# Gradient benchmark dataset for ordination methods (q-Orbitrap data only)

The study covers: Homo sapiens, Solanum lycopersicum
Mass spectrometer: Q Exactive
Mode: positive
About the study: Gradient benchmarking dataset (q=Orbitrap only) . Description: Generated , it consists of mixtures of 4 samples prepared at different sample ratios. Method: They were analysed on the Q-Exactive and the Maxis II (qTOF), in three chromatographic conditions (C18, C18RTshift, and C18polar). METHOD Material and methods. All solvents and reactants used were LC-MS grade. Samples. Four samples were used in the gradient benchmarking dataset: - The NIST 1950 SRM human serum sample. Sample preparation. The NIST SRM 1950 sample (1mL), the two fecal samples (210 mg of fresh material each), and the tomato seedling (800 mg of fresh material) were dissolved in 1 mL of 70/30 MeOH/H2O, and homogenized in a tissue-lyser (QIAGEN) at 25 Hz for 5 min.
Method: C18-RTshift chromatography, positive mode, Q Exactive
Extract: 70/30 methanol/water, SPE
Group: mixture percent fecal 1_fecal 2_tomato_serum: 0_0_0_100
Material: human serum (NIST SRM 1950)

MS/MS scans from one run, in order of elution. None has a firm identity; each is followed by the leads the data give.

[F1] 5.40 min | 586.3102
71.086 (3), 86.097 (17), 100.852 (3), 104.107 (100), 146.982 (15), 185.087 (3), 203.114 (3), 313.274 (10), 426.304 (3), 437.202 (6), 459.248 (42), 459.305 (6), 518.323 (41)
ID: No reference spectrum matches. No confident formula. Fragments with one fitting formula: 104.107 C5H14NO+, 86.097 C5H12N+.

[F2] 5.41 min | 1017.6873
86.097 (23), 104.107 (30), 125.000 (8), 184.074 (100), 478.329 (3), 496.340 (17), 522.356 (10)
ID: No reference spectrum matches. No confident formula. Fragments with one fitting formula: 104.107 C5H14NO+, 86.097 C5H12N+.

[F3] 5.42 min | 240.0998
71.073 (6), 86.097 (62, C5H12N+), 98.984 (7, H4O4P+), 125.000 (98, C2H6O4P+), 181.026 (41, C5H10O5P+), 184.074 (3), 195.849 (2), 240.100 (100, C8H19NO5P+ (precursor))
ID: Tentatively C[N+](C)(C)CCOP(=O)(O)OCCC=O or a related isomer (C8H19NO5P, [M]+). Class: Organic phosphoric acids and derivatives. Estimated probability 0.50.
Chance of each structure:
- Glycero-3-phosphocholine, C[N+](C)(C)CCOP(=O)([O-])OCC(O)CO as [M+H-H2O]+ (0.30)
- C[N+](C)(C)CCOP(=O)(O)OCCC=O as [M]+ (0.21)
- C[N+](C)(C)CCOP(=O)([O-])OCC1CO1 as [M+H]+ (0.06)
- 2-oxopropyl 2-(trimethylazaniumyl)ethyl phosphate, CC(=O)COP(=O)([O-])OCC[N+](C)(C)C as [M]+ (0.06)
- none of these (0.37)

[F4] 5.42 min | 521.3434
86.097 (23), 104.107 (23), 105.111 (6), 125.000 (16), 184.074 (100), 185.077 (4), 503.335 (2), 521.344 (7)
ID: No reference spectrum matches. No confident formula. Fragments with one fitting formula: 104.107 C5H14NO+, 86.097 C5H12N+.

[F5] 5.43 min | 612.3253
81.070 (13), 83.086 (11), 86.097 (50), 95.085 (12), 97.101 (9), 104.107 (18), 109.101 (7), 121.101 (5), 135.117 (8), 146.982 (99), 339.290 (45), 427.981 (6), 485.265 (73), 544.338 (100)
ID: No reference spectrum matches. No confident formula. Fragments with one fitting formula: 135.117 C10H15+, 121.101 C9H13+, 109.101 C8H13+, 104.107 C5H14NO+, 97.101 C7H13+, 95.085 C7H11+, 86.097 C5H12N+, 83.086 C6H11+, 81.070 C6H9+.

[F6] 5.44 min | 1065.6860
79.055 (4), 81.070 (6, C6H9+), 83.086 (7, C6H11+), 86.097 (43, C5H12N+), 93.070 (4), 95.086 (9, C7H11+), 97.101 (5, C7H13+), 104.107 (10, C5H14NO+), 109.101 (3), 121.101 (5, C9H13+), 146.982 (93, C2H5NaO4P+), 339.289 (33), 485.264 (43), 544.338 (100)
ID: The ion is C52H104N2NaO14P2+. Class: Glycerophospholipids. Estimated probability 0.96.

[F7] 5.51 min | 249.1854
108.969 (1), 137.060 (14, C8H9O2+), 191.927 (1), 193.122 (69, C12H17O2+), 208.943 (2), 249.185 (100, C16H25O2+ (precursor))
ID: Ion C16H25O2+, likely [M+H]+ of C16H24O2; structure open. Estimated probability 0.90.

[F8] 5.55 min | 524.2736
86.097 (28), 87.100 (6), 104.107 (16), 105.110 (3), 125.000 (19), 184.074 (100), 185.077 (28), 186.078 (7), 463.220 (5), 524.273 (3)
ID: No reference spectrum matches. Ranked ion formulas (unconfirmed): C27H39N3NaO6+ 0.11. Fragments with one fitting formula: 104.107 C5H14NO+, 86.097 C5H12N+.

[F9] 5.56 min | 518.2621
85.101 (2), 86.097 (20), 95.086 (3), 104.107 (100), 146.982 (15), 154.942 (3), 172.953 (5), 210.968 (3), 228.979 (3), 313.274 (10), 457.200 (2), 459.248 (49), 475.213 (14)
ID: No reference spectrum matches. No confident formula. Fragments with one fitting formula: 104.107 C5H14NO+, 86.097 C5H12N+.

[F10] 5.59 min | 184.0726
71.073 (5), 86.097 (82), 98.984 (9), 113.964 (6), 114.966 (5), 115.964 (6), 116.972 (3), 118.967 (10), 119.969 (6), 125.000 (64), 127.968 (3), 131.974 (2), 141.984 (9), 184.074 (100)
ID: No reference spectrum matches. No confident formula. Mass differences fit C3H9N to 125.000, H3PO4 to 86.097. Fragments with one fitting formula: 86.097 C5H12N+.

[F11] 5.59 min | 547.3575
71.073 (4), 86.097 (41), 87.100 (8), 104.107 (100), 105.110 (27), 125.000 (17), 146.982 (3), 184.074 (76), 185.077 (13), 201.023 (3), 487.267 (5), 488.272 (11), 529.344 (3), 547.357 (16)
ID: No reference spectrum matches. No confident formula. Fragments with one fitting formula: 104.107 C5H14NO+, 86.097 C5H12N+.

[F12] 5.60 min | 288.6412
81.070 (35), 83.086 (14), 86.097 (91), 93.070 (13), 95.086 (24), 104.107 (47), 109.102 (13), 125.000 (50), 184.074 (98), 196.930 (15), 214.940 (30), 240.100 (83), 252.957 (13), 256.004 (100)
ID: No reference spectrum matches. No confident formula. Fragments with one fitting formula: 86.097 C5H12N+, 83.086 C6H11+, 81.070 C6H9+.

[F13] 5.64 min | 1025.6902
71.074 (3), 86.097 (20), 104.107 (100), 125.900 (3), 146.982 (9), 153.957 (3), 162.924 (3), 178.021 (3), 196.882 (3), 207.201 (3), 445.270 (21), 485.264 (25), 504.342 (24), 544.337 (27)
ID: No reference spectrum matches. No confident formula. Fragments with one fitting formula: 104.107 C5H14NO+, 86.097 C5H12N+.

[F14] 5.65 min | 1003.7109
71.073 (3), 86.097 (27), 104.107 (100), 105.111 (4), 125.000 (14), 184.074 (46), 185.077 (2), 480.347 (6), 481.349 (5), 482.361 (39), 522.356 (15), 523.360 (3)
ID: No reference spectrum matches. No confident formula. Fragments with one fitting formula: 104.107 C5H14NO+, 86.097 C5H12N+.

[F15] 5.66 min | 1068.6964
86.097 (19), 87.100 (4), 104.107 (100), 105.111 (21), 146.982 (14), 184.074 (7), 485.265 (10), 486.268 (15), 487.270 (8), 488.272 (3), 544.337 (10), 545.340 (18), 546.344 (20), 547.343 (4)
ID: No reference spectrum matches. No confident formula. Fragments with one fitting formula: 104.107 C5H14NO+, 86.097 C5H12N+.

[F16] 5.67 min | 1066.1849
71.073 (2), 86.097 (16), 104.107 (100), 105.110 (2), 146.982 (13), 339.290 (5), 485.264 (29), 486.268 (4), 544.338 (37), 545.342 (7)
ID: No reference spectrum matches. No confident formula. Fragments with one fitting formula: 104.107 C5H14NO+, 86.097 C5H12N+.

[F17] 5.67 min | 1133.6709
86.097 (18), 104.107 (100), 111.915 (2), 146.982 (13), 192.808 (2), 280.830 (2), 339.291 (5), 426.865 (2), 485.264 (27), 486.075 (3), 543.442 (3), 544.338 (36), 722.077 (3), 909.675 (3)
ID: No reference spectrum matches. No confident formula. Fragments with one fitting formula: 104.107 C5H14NO+, 86.097 C5H12N+.

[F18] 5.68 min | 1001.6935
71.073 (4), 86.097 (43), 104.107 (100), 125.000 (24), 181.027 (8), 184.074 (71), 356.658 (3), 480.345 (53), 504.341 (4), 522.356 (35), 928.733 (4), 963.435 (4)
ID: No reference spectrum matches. No confident formula. Fragments with one fitting formula: 104.107 C5H14NO+, 86.097 C5H12N+.

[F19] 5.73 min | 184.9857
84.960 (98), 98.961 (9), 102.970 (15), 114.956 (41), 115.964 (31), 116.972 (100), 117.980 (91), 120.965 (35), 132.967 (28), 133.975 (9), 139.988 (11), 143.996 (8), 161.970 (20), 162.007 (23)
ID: Reads as inorganic or metal-containing ion. Estimated probability 0.80.

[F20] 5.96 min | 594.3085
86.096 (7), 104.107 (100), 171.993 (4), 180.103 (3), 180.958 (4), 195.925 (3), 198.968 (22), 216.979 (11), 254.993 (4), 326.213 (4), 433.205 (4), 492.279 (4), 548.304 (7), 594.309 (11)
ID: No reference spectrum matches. No confident formula. Fragments with one fitting formula: 104.107 C5H14NO+, 86.096 C5H12N+.

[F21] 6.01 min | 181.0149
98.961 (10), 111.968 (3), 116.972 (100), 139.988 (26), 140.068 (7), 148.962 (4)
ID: Reads as inorganic or metal-containing ion. Estimated probability 0.80.

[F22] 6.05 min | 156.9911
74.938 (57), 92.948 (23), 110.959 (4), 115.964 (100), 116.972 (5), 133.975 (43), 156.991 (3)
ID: Reads as inorganic or metal-containing ion. Estimated probability 0.80.

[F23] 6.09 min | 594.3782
86.097 (25, C5H12N+), 104.107 (5, C5H14NO+), 125.000 (12, C2H6O4P+), 182.900 (2), 184.074 (100, C5H15NO4P+), 214.137 (2), 262.900 (2), 552.585 (2), 594.373 (5, C29H57NO9P+ (precursor))
ID: Likely the lipid PC 21:1;O (C29H57NO9P, [M]+). Estimated probability 0.83.

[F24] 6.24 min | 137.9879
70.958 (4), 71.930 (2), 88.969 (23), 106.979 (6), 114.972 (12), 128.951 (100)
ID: Reads as inorganic or metal-containing ion. Estimated probability 0.80.

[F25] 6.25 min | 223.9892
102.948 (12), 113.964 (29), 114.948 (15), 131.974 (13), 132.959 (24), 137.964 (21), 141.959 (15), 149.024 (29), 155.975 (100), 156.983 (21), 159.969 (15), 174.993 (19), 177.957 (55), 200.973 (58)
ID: Reads as inorganic or metal-containing ion. Estimated probability 0.80.

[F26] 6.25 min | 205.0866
72.938 (6), 90.948 (2), 113.964 (29), 121.029 (10, C7H5O2+ from *c1ccccc1C(=O)O), 131.974 (13), 149.024 (100, C8H5O3+ from *C(=O)c1ccccc1C(=O)O), 154.990 (3)
ID: Likely Monobutyl phthalate, CCCCOC(=O)c1ccccc1C(=O)O (C12H14O4, [M+H-H2O]+). Estimated probability 0.73.
Chance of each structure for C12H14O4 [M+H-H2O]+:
- Monobutyl phthalate, CCCCOC(=O)c1ccccc1C(=O)O (0.73)
- none of these (0.27)

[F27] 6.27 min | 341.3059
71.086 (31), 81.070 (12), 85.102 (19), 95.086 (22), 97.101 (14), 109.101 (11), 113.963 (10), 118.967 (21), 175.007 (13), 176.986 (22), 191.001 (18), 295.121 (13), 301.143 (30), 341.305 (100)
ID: The ion is C21H41O3+.

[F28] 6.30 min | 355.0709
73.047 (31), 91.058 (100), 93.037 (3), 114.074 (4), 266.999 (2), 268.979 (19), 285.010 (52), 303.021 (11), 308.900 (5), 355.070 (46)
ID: Reads as siloxane background ion. Estimated probability 0.95.

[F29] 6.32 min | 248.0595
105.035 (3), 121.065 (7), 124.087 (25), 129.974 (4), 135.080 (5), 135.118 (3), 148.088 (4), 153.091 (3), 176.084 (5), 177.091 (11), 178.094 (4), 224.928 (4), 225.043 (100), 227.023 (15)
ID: Reads as siloxane background ion. Estimated probability 0.95.
